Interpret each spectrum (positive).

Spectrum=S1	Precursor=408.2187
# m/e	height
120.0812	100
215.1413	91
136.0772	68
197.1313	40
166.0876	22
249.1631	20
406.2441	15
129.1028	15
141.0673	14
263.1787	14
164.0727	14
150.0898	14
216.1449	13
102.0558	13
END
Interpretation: Low-mass fragments fit 129.1028 C6H13N2O+, 120.0812 C8H10N+, 102.0558 C4H8NO2+. Elutes at 3.9 min.

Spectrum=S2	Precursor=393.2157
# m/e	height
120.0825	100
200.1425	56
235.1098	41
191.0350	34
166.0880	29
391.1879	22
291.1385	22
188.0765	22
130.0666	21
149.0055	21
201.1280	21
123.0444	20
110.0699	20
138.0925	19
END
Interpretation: Best ion formula, uncertain: C19H29N4O5+. This scan alone may not settle the call. Estimated probability 0.52. Elutes at 4.0 min.
Fragment ions: m/z 235.1098 C17H15O+; m/z 201.1280 C14H17O+; m/z 200.1425 C14H18N+; m/z 123.0444 C7H7O2+; m/z 110.0699 C5H8N3+

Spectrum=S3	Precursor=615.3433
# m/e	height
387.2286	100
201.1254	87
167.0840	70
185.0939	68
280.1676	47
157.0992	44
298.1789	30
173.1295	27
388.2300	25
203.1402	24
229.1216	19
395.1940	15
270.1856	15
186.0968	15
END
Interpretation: No confident match or formula. Elutes at 4.0 min.

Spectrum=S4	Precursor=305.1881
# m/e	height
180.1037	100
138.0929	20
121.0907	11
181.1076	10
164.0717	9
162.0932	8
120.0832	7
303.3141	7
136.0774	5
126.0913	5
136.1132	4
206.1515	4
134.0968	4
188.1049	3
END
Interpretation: Best ion formula, uncertain: C17H25N2O3+. This scan alone may not settle the call. Elutes at 4.1 min.

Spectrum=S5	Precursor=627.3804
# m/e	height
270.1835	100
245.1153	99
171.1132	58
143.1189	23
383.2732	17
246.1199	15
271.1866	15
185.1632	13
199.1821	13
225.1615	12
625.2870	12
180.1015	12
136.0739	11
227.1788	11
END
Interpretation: Low-mass fragments fit 143.1189 C7H15N2O+. Elutes at 4.1 min.

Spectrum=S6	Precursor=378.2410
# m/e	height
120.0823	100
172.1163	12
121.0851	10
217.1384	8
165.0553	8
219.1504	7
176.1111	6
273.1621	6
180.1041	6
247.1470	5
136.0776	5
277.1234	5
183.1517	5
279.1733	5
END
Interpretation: Best ion formula, uncertain: C20H32N3O4+. Some main peaks are unassigned, so the spectrum may be mixed. Elutes at 4.1 min.

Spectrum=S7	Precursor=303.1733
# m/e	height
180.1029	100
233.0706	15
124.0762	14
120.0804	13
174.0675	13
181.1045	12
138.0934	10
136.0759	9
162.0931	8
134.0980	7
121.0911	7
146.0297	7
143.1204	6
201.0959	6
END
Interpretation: Low-mass fragments fit 124.0762 C7H10NO+. Formula candidates: C14H27N2O3S+ 0.22. Elutes at 4.2 min.

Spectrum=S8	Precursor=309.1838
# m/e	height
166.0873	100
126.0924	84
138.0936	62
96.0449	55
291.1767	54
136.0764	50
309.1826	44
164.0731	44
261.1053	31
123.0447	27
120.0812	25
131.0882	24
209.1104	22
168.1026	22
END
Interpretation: Low-mass fragments fit 136.0764 C8H10NO+, 123.0447 C7H7O2+, 120.0812 C8H10N+, 96.0449 C5H6NO+. Elutes at 4.2 min.

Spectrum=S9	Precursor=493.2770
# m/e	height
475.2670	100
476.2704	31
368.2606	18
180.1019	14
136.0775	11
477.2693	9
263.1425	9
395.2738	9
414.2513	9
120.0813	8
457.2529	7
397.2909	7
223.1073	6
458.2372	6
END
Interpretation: Mass differences fit H2O to 475.2670. Low-mass fragments fit 120.0813 C8H10N+. Elutes at 4.3 min.

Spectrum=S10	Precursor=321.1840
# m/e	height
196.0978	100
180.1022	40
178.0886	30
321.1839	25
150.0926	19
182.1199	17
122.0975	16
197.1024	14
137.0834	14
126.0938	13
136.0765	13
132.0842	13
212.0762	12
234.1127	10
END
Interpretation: Low-mass fragments fit 136.0765 C8H10NO+, 122.0975 C8H12N+. Elutes at 4.3 min.

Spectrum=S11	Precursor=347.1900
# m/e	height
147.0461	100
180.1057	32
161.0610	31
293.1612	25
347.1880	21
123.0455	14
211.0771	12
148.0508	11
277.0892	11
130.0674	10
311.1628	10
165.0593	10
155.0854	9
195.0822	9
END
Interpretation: Low-mass fragments fit 155.0854 C12H11+. Elutes at 4.3 min.

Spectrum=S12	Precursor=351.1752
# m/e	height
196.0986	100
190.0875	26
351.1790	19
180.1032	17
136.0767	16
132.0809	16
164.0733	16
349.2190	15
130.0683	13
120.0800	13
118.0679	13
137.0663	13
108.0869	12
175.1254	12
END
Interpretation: Low-mass fragments fit 132.0809 C9H10N+. Elutes at 4.4 min.

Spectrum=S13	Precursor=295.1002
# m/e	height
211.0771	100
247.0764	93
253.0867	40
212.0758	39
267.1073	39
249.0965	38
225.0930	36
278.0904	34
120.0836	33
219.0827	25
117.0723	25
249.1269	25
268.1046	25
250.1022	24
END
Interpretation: Formula candidates: C15H19O4S+ 0.32. Elutes at 4.4 min.

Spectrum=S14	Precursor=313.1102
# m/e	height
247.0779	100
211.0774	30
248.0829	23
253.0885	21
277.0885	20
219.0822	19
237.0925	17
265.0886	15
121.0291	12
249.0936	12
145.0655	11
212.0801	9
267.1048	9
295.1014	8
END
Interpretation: Mass differences fit 2 H2O to 277.0885, C2H4O2 to 253.0885, CH2O2 + H2O to 249.0936. Elutes at 4.4 min.

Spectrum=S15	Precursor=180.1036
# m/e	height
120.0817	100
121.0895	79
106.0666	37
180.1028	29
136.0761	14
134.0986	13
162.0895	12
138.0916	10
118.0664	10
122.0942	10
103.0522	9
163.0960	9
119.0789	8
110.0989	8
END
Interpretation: Mass differences fit CH2O2 to 134.0986, C2H4O2 to 120.0817. Low-mass fragments fit 136.0761 C8H10NO+, 120.0817 C8H10N+. Elutes at 4.4 min.

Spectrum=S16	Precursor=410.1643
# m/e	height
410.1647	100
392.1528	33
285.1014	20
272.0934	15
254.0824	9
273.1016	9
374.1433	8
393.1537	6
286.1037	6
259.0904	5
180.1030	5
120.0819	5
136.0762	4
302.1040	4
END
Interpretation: Mass differences fit H2O to 392.1528, 2 H2O to 374.1433. Low-mass fragments fit 136.0762 C8H10NO+. Elutes at 4.4 min.

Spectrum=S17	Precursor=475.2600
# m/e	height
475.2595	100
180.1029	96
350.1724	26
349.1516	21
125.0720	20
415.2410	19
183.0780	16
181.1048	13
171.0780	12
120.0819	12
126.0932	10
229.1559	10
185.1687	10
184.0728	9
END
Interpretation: Mass differences fit C2H4O2 to 415.2410. Low-mass fragments fit 125.0720 C6H9N2O+. Elutes at 4.5 min.

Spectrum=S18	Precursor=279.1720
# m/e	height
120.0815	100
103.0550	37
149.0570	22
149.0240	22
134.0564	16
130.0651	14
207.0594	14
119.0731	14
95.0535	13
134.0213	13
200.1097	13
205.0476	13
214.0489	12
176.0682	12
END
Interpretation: C15H23N2O3+; most likely C15H22N2O3 as [M+H]+. No structure assigned. This scan alone may not settle the call. Estimated probability 0.74. Elutes at 4.5 min.
Fragment ions: m/z 149.0240 C8H5O3+; m/z 130.0651 C9H8N+; m/z 120.0815 C8H10N+; m/z 103.0550 C8H7+

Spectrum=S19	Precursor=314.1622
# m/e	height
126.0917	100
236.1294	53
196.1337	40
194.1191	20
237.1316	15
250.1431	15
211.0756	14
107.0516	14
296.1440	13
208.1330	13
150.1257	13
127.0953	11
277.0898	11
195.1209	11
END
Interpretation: Best ion formula, uncertain: C15H24NO6+. This scan alone may not settle the call. Estimated probability 0.71. Elutes at 4.5 min.
Fragment ions: m/z 250.1431 C14H20NO3+ (CH2O2 + H2O lost); m/z 236.1294 C13H18NO3+ (C2H6O3 lost); m/z 211.0756 C14H11O2+; m/z 208.1330 C12H18NO2+; m/z 196.1337 C11H18NO2+; m/z 195.1209 C8H19O5+; m/z 126.0917 C7H12NO+

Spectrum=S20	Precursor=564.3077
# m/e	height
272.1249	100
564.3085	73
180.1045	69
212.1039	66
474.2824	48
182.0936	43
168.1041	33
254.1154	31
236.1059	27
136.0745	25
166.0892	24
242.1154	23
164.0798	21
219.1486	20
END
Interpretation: Not annotated. Elutes at 4.5 min.

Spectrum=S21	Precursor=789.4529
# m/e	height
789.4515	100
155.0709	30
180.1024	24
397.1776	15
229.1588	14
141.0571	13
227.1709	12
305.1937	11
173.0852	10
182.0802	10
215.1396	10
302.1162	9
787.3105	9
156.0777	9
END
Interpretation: Best ion formula, uncertain: C38H61N8O10+. This scan alone may not settle the call. Estimated probability 0.55. Elutes at 4.5 min.
Fragment ions: m/z 789.4515 C38H61N8O10+ precursor; m/z 229.1588 C16H21O+; m/z 227.1709 C8H19N8+; m/z 215.1396 C10H19N2O3+; m/z 182.0802 C9H12NO3+; m/z 180.1024 C10H14NO2+; m/z 155.0709 C8H11O3+

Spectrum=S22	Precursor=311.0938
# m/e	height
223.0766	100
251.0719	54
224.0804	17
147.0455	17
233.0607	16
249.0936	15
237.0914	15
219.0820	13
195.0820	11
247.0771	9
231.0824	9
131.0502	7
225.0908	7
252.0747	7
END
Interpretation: Best ion formula, uncertain: C18H15O5+. This scan alone may not settle the call. Estimated probability 0.81. Elutes at 4.6 min.
Fragment ions: m/z 237.0914 C16H13O2+ (C2H2O3 lost); m/z 233.0607 C16H9O2+ (C2H6O3 lost); m/z 225.0908 C15H13O2+ (C3H2O3 lost); m/z 223.0766 C15H11O2+ (C3H4O3 lost); m/z 131.0502 C9H7O+

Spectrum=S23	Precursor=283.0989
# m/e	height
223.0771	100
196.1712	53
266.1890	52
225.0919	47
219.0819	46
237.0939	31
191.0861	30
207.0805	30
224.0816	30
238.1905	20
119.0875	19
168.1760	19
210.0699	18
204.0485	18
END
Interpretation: Mass differences fit CH2O2 to 237.0939, C2H4O2 to 223.0771, CH2O2 + H2O to 219.0819. Elutes at 4.6 min.

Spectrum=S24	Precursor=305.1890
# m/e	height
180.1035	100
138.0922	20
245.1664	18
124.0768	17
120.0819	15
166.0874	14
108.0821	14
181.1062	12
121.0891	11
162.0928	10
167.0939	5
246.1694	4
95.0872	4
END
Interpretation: Mass differences fit C2H4O2 to 245.1664. Low-mass fragments fit 138.0922 C8H12NO+, 124.0768 C7H10NO+. Elutes at 4.6 min.

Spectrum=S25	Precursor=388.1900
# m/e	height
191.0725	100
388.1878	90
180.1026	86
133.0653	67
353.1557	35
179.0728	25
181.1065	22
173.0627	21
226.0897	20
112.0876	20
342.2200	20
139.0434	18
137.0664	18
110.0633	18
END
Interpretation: Best ion formula, uncertain: C20H26N3O5+. This scan alone may not settle the call. Estimated probability 0.78. Elutes at 4.6 min.
Fragment ions: m/z 388.1878 C20H26N3O5+ precursor; m/z 180.1026 C10H14NO2+; m/z 133.0653 C9H9O+; m/z 112.0876 C5H10N3+

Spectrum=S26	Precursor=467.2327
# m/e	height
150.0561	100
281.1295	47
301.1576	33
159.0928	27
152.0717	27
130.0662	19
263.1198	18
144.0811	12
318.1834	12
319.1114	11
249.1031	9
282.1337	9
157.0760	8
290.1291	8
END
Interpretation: Best ion formula, uncertain: C25H31N4O5+. Elutes at 4.7 min.

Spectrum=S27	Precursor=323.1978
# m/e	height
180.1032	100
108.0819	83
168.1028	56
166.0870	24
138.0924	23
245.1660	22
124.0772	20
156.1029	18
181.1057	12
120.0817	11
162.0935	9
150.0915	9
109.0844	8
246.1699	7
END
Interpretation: Best ion formula, uncertain: C17H27N2O4+. The call may need more than this one scan. Elutes at 4.7 min.

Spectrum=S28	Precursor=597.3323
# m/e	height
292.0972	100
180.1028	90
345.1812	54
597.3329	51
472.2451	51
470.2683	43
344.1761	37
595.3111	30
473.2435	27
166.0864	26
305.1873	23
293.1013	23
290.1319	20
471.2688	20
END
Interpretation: No confident match or formula. Elutes at 4.7 min.

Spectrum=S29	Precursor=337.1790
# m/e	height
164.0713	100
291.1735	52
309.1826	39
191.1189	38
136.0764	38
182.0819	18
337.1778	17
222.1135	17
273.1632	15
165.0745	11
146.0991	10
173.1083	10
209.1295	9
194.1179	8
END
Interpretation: Mass differences fit CO to 309.1826, CH2O2 to 291.1735, CH2O2 + H2O to 273.1632. Formula candidates: C14H29N2O5S+ 0.56. If right, neutral C14H28N2O5S, [M+H]+. If C14H29N2O5S+: main product ions: 309.1826 C13H29N2O4S+, 291.1735 C13H27N2O3S+, 273.1632 C13H25N2O2S+, 209.1295 C11H17N2O2+, 194.1179 C11H16NO2+, 191.1189 C11H15N2O+, 182.0819 C9H12NO3+, 173.1083 C11H13N2+, 164.0713 C9H10NO2+, 146.0991 C7H16NS+, 136.0764 C8H10NO+. Elutes at 4.7 min.

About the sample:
Listed for the study as a whole: Homo sapiens, Rattus norvegicus
Acquired on: maXis
Preparation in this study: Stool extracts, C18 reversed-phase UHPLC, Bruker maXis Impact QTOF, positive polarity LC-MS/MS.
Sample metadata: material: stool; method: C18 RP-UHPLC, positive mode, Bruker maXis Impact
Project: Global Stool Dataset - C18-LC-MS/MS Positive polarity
Tags: Stool
